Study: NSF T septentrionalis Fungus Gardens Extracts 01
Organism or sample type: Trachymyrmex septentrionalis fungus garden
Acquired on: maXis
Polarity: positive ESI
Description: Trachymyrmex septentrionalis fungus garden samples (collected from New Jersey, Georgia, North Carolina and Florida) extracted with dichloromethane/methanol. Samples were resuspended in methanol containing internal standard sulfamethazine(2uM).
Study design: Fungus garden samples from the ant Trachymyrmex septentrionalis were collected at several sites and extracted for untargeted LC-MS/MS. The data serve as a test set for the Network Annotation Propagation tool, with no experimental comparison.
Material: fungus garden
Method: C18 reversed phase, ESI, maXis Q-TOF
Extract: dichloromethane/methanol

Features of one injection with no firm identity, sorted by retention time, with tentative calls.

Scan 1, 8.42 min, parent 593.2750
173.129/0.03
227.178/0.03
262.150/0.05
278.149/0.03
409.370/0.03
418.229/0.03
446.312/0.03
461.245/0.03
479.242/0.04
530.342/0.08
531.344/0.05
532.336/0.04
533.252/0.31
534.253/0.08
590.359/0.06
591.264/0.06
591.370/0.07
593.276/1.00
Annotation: Ion formula probably C35H37N4O5+. A better scan would help confirm this.

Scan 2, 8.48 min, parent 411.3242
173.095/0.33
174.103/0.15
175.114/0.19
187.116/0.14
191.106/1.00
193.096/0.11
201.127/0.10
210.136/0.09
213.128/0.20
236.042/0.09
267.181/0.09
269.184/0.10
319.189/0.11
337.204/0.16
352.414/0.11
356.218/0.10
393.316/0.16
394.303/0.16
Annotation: Ion formula probably C28H43O2+.
Ranked candidates: Ergosterol peroxide, CC(C)C(C)C=CC(C)C1CCC2C1(C)CCC1C23C=CC2(CC(O)CCC12C)OO3 as [M+H-H2O]+ 30%; 3beta,5alpha-dihydroxyergosta-7,22-dien-6-one, CC(C)C(C)C=CC(C)C1CCC2C3=CC(=O)C4(O)CC(O)CCC4(C)C3CCC21C as [M+H-H2O]+ 4%; (6alpha,22E)-6-Hydroxy-4,7,22-ergostatrien-3-one, CC(C)C(C)C=CC(C)C1CCC2C3=CC(O)C4=CC(=O)CCC4(C)C3CCC21C as [M+H]+ 4%; none of these 62%

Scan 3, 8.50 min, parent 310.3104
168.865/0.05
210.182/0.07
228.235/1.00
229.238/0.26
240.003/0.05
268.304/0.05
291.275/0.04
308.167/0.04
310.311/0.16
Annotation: The ion is C20H40NO+. A better scan would help confirm this. Much of the strong signal is not assigned to this ion.
